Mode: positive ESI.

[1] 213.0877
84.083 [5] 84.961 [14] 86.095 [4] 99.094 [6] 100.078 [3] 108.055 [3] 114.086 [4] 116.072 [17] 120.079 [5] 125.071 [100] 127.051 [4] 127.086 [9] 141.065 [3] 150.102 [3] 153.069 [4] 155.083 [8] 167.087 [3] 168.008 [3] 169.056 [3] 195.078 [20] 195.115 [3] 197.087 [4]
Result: C9H13N2O4+; most likely C9H12N2O4 as [M+H]+. No structure assigned. This scan alone may not settle the call. (p = 0.90). Elutes at 1.1 min.
Chance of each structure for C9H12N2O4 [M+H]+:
- O=C(O)CC1NC(=O)C2CCCN2C1=O 0.47
- not listed 0.53
Assigned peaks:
- 125.071 C6H9N2O+ loss of C3H4O3
- 127.086 C6H11N2O+ loss of C3H2O3

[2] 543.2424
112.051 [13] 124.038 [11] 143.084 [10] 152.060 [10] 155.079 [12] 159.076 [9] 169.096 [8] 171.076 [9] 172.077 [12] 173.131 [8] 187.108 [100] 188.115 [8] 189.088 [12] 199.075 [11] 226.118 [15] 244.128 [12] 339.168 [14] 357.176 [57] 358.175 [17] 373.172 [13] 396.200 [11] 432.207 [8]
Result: C22H35N6O10+; most likely C22H34N6O10 as [M+H]+. No structure assigned. This scan alone may not settle the call. (p = 0.84). Elutes at 1.1 min.
Assigned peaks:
- 112.051 C4H6N3O+
- 124.038 C6H6NO2+
- 155.079 C5H9N5O+•
- 159.076 C6H11N2O3+
- 171.076 C7H11N2O3+
- 173.131 C13H17+
- 187.108 C8H15N2O3+
- 188.115 C6H14N5O2+
- 199.075 C13H11O2+
- 226.118 C10H16N3O3+
- 244.128 C10H18N3O4+
- 339.168 C20H23N2O3+
- 373.172 C15H25N4O7+
- 432.207 C17H30N5O8+

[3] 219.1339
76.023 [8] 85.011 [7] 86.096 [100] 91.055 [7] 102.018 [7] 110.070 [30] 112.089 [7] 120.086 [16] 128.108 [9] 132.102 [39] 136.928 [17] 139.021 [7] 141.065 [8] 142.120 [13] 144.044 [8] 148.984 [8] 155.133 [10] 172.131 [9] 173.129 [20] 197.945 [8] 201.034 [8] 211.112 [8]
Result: C9H19N2O4+; most likely C9H18N2O4 as [M+H]+. No structure assigned. (p = 0.80). Elutes at 1.1 min.
Chance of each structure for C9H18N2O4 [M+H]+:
- Serylleucine, CC(C)CC(NC(=O)C(N)CO)C(=O)O 0.15
- CC(C)CC(NC(=O)C(O)CN)C(=O)O 0.03
- not listed 0.82
Assigned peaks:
- 86.096 C5H12N+
- 102.018 C3H4NO3+
- 132.102 C6H14NO2+ loss of C3H5NO2
- 173.129 C8H17N2O2+ loss of CH2O2

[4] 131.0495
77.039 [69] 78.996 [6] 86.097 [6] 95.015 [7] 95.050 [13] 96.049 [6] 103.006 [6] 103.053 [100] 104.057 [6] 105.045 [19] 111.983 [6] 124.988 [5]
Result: The ion is C9H7O+. This scan alone may not settle the call. (p = 0.98). Elutes at 1.1 min.
Assigned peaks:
- 77.039 C6H5+ loss of C3H2O
- 103.053 C8H7+ loss of CO

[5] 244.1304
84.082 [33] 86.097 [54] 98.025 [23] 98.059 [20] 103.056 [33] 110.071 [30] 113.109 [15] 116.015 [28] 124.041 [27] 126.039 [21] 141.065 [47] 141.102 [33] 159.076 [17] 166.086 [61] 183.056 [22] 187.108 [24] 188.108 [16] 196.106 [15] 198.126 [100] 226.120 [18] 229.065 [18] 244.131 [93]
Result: Neutral losses: H2O to 226.120, CH2O2 to 198.126. Fragments with one fitting formula: 141.065 C6H9N2O2+, 110.071 C5H8N3+, 84.082 C5H10N+. Often a marker: 110.071 (histidine immonium), 84.082 (lysine or pipecolate immonium); isomers are possible. Elutes at 1.1 min.

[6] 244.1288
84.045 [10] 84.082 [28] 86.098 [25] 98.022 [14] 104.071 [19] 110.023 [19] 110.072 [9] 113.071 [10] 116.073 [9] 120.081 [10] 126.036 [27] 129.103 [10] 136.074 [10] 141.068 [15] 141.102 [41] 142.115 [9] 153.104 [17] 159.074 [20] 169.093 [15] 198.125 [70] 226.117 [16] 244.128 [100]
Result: Tentative composition C10H18N3O4+. (p = 0.57). Elutes at 1.2 min.
Chance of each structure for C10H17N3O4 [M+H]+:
- CC1(C(=O)NCC(=O)NCC(=O)O)CCNC1 0.10
- not listed 0.90
Assigned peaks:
- 84.045 C4H6NO+
- 84.082 C5H10N+
- 104.071 C4H10NO2+
- 110.023 C5H4NO2+
- 110.072 C5H8N3+
- 113.071 C5H9N2O+
- 120.081 C8H10N+
- 141.102 C7H13N2O+
- 198.125 C9H16N3O2+ loss of CH2O2
- 244.128 C10H18N3O4+ precursor

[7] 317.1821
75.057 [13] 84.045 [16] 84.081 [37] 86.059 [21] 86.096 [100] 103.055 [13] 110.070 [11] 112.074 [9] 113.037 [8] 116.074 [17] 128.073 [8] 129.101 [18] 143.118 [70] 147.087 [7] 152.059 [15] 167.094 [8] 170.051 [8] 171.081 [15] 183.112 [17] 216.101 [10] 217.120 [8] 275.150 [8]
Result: C13H25N4O5+; most likely C13H24N4O5 as [M+H]+. No structure assigned. This scan alone may not settle the call. (p = 0.91). Elutes at 1.2 min.
Chance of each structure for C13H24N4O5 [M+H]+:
- Gly-Leu-Gln, CC(C)CC(NC(=O)CN)C(=O)NC(CCC(N)=O)C(=O)O 0.15
- Gly-Ile-Gln, CCC(C)C(NC(=O)CN)C(=O)NC(CCC(N)=O)C(=O)O 0.11
- not listed 0.74
Assigned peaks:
- 84.045 C4H6NO+
- 84.081 C5H10N+
- 86.096 C5H12N+
- 103.055 C8H7+
- 110.070 C5H8N3+
- 143.118 C7H15N2O+
- 147.087 C4H11N4O2+
- 152.059 C7H8N2O2+•
- 183.112 C9H15N2O2+
- 216.101 C11H12N4O+•

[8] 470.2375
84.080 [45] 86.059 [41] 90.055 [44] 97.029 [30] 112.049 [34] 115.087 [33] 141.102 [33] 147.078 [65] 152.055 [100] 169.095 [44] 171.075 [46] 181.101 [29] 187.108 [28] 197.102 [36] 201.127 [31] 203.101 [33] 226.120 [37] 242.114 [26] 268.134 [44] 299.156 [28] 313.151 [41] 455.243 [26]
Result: Fragments with one fitting formula: 115.087 C5H11N2O+, 90.055 C3H8NO2+, 86.059 C4H8NO+, 84.080 C5H10N+. Often a marker: 84.080 (lysine or pipecolate immonium); isomers are possible. Elutes at 1.3 min.

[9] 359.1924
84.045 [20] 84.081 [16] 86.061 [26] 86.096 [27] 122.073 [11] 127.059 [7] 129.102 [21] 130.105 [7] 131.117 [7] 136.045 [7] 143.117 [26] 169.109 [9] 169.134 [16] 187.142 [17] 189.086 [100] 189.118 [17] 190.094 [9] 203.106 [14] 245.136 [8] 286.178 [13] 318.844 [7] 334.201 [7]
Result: Tentative composition C15H27N4O6+. This scan alone may not settle the call. (p = 0.78). Elutes at 1.3 min.
Chance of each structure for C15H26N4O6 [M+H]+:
- CCC(C)C(NC(=O)CNC(=O)CNC(=O)C(C)NC(C)=O)C(=O)O (in silico) 0.08
- COC(=O)C(C)NC(=O)C(C)NC(=O)C(C)NC(=O)C(C)NC(C)=O 0.03
- not listed 0.89
Assigned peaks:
- 84.045 C4H6NO+
- 84.081 C5H10N+
- 86.061 C4H8NO+
- 86.096 C5H12N+
- 122.073 C8H10O+•
- 129.102 C6H13N2O+
- 131.117 C6H15N2O+
- 143.117 C7H15N2O+
- 169.134 C9H17N2O+
- 203.106 C13H15O2+

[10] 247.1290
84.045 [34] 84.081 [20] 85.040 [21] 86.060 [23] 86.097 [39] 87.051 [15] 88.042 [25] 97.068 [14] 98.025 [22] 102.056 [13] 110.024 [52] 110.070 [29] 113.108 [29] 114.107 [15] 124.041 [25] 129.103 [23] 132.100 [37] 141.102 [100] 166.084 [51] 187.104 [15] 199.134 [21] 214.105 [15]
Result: C10H19N2O5+; most likely C10H18N2O5 as [M+H]+. No structure assigned. Likely class: Carboxylic acids and derivatives. (p = 0.78). Elutes at 1.3 min.
Chance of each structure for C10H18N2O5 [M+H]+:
- aspartylleucine, CC(C)CC(NC(=O)C(N)CC(=O)O)C(=O)O 0.20
- Asp-Ile, CCC(C)C(NC(=O)C(N)CC(=O)O)C(=O)O 0.15
- 2-[(2-amino-3-carboxypropanoyl)amino]hexanoic acid, CCCCC(NC(=O)C(N)CC(=O)O)C(=O)O 0.05
- not listed 0.60
Assigned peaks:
- 84.045 C4H6NO+
- 84.081 C5H10N+
- 85.040 C3H5N2O+
- 86.060 C4H8NO+
- 86.097 C5H12N+
- 110.024 C5H4NO2+
- 113.108 C6H13N2+
- 141.102 C7H13N2O+

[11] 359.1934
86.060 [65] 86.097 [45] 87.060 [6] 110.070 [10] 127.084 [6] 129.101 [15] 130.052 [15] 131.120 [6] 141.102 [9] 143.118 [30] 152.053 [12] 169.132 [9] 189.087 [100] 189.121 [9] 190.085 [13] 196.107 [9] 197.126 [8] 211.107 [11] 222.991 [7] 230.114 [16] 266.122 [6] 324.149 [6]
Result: Tentative composition C15H27N4O6+. This scan alone may not settle the call. (p = 0.78). Elutes at 1.3 min.
Chance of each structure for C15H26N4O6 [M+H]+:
- CCC(C)C(NC(=O)CNC(=O)CNC(=O)C(C)NC(C)=O)C(=O)O (in silico) 0.08
- COC(=O)C(C)NC(=O)C(C)NC(=O)C(C)NC(=O)C(C)NC(C)=O 0.03
- not listed 0.89
Assigned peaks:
- 86.060 C4H8NO+
- 86.097 C5H12N+
- 129.101 C6H13N2O+
- 130.052 C8H6N2+•
- 141.102 C7H13N2O+
- 143.118 C7H15N2O+
- 189.087 C7H13N2O4+
- 190.085 C9H10N4O+•
- 196.107 C9H14N3O2+
- 211.107 C10H15N2O3+
- 230.114 C9H16N3O4+

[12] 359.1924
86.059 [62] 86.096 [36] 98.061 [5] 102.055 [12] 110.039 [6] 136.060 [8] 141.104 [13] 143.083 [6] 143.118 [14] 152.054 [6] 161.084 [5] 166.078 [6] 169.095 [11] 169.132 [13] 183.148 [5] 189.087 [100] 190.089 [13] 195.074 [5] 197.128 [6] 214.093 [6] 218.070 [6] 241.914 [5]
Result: Tentative composition C15H27N4O6+. This scan alone may not settle the call. (p = 0.78). Elutes at 1.3 min.
Chance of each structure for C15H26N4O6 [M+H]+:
- CCC(C)C(NC(=O)CNC(=O)CNC(=O)C(C)NC(C)=O)C(=O)O (in silico) 0.08
- COC(=O)C(C)NC(=O)C(C)NC(=O)C(C)NC(=O)C(C)NC(C)=O 0.03
- not listed 0.89
Assigned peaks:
- 86.059 C4H8NO+
- 86.096 C5H12N+
- 102.055 C4H8NO2+
- 136.060 C4H10NO4+
- 143.118 C7H15N2O+
- 189.087 C7H13N2O4+
- 197.128 C10H17N2O2+

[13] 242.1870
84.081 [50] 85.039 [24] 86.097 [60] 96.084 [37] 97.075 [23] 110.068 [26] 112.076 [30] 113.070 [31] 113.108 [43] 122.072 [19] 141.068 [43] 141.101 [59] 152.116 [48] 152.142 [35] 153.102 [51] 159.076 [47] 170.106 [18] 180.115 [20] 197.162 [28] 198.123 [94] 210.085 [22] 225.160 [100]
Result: Tentative composition C12H24N3O2+. Elutes at 1.3 min.

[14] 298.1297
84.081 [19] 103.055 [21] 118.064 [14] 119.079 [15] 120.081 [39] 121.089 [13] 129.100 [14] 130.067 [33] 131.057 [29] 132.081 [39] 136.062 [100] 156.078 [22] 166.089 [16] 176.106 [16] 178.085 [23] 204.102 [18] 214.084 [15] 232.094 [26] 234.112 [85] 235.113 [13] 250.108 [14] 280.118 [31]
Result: C14H20NO6+; most likely C14H19NO6 as [M+H]+. No structure assigned. (p = 0.89). Elutes at 1.3 min.
Chance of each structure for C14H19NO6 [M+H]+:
- O=C(O)C(Cc1ccccc1)NCC(=O)C(O)C(O)CO 0.22
- O=C(O)C(Cc1ccccc1)NCC1(O)OCC(O)C1O 0.10
- O=CC(NC(Cc1ccccc1)C(=O)O)C(O)C(O)CO (in silico) 0.03
- not listed 0.65
Assigned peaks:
- 84.081 C5H10N+
- 120.081 C8H10N+
- 121.089 C8H11N+•
- 132.081 C9H10N+
- 204.102 C12H14NO2+ loss of C2H6O4
- 214.084 C10H14O5+•
- 234.112 C13H16NO3+ loss of CH2O2 + H2O
- 250.108 C13H16NO4+ loss of CH4O2
- 280.118 C14H18NO5+ loss of H2O

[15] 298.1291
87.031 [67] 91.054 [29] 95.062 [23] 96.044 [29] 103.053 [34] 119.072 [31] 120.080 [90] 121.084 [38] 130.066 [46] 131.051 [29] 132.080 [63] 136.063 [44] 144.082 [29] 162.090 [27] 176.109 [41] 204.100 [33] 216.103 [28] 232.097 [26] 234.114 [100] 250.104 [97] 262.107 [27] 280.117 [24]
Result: C14H20NO6+; most likely C14H19NO6 as [M+H]+. No structure assigned. (p = 0.90). Elutes at 1.3 min.
Chance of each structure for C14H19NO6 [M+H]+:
- O=C(O)C(Cc1ccccc1)NCC(=O)C(O)C(O)CO 0.22
- O=C(O)C(Cc1ccccc1)NCC1(O)OCC(O)C1O 0.10
- O=CC(NC(Cc1ccccc1)C(=O)O)C(O)C(O)CO (in silico) 0.03
- not listed 0.65
Assigned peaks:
- 91.054 C7H7+
- 96.044 C5H6NO+
- 103.053 C8H7+
- 119.072 C8H9N+•
- 120.080 C8H10N+
- 130.066 C9H8N+
- 132.080 C9H10N+
- 144.082 C10H10N+
- 216.103 C13H14NO2+ loss of CH6O4
- 232.097 C13H14NO3+ loss of CH6O3
- 234.114 C13H16NO3+ loss of CH2O2 + H2O
- 262.107 C14H16NO4+ loss of 2 H2O
- 280.117 C14H18NO5+ loss of H2O

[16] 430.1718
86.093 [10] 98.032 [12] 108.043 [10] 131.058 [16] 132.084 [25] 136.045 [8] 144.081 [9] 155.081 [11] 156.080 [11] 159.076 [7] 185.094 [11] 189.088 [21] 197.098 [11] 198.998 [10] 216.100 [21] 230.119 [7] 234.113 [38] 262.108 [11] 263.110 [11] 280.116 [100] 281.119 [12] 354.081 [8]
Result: C19H28NO10+; most likely C19H27NO10 as [M+H]+. No structure assigned. This scan alone may not settle the call. (p = 0.91). Elutes at 1.3 min.
Assigned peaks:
- 108.043 C6H6NO+
- 144.081 C10H10N+
- 156.080 C11H10N+
- 230.119 C14H16NO2+
- 234.113 C13H16NO3+
- 262.108 C14H16NO4+

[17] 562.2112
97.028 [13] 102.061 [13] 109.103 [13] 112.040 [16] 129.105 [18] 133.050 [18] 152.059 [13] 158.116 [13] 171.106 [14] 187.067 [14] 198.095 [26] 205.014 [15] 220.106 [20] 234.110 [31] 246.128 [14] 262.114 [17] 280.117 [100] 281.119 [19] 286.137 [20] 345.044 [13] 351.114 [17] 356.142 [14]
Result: Tentative composition C24H36NO14+. This scan alone may not settle the call. Elutes at 1.3 min.

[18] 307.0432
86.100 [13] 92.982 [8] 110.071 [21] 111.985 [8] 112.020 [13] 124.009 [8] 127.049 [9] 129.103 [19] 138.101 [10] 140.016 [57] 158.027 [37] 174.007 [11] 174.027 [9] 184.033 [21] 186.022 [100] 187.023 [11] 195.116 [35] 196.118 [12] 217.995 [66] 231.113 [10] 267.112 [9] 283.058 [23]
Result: Tentative composition C10H15N2O5S2+. This scan alone may not settle the call. (p = 0.68). Elutes at 1.5 min.
Assigned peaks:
- 111.985 C4H2NOS+
- 140.016 C6H6NOS+
- 158.027 C6H8NO2S+
- 186.022 C7H8NO3S+
- 217.995 C7H8NO3S2+ loss of C3H7NO2

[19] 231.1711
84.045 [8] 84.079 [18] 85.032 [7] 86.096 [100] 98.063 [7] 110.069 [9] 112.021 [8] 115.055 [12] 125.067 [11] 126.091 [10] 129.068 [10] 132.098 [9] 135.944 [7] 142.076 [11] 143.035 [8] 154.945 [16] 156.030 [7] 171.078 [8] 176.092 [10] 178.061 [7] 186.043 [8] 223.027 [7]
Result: Tentative composition C11H23N2O3+. Likely class: Carboxylic acids and derivatives. (p = 0.55). Elutes at 1.5 min.
Assigned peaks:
- 84.045 C4H6NO+
- 86.096 C5H12N+
- 115.055 C9H7+
- 126.091 C7H12NO+

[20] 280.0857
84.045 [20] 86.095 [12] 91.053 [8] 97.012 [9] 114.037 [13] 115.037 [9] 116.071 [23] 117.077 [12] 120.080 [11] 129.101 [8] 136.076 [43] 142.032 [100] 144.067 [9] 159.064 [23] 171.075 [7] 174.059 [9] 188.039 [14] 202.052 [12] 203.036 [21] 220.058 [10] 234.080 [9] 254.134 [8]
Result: C10H18NO6S+; most likely C10H17NO6S as [M+H]+. No structure assigned. Likely class: Carboxylic acids and derivatives. This scan alone may not settle the call. (p = 0.87). Elutes at 1.6 min.
Chance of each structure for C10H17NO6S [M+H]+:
- COC(=O)CCC(NC(CS)C(=O)O)C(=O)OC (in silico) 0.17
- O=C(O)CCCC(NC(CCS)C(=O)O)C(=O)O 0.03
- not listed 0.80
Assigned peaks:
- 84.045 C4H6NO+
- 86.095 C5H12N+
- 97.012 CH5O5+
- 114.037 C5H8NS+
- 116.071 C5H10NO2+
- 136.076 C8H10NO+
- 142.032 C6H8NOS+
- 159.064 C7H11O4+
- 174.059 C7H12NO2S+
- 234.080 C9H16NO4S+ loss of CH2O2

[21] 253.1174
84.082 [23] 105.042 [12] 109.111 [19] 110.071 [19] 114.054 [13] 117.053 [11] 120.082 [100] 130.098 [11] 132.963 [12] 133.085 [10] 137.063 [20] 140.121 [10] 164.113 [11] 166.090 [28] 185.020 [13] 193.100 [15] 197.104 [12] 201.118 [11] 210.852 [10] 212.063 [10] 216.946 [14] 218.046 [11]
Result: The ion is C12H17N2O4+. This scan alone may not settle the call. Much of the strong signal is not assigned to this ion. Elutes at 1.7 min.

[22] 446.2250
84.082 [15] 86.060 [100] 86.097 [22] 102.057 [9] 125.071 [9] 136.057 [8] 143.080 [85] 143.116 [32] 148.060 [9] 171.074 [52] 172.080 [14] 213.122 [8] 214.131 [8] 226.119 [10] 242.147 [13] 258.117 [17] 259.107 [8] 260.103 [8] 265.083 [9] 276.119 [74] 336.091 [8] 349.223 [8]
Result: C18H32N5O8+; most likely C18H31N5O8 as [M+H]+. No structure assigned. This scan alone may not settle the call. (p = 0.84). Elutes at 1.7 min.
Assigned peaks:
- 86.060 C4H8NO+
- 86.097 C5H12N+
- 125.071 C6H9N2O+
- 148.060 C5H10NO4+
- 171.074 C5H9N5O2+•
- 213.122 C10H17N2O3+
- 214.131 C8H16N5O2+
- 226.119 C10H16N3O3+
- 276.119 C10H18N3O6+

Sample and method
Mass spectrometer: maXis
Sample metadata: medium: fecal culture medium with bile salts; method: polar C18 reverse phase, positive ESI, maXis Q-ToF; strain: Bacteroides dorei CL03T12C01; time: 72 h anaerobic incubation; extract: methanol; run type: medium control
Project: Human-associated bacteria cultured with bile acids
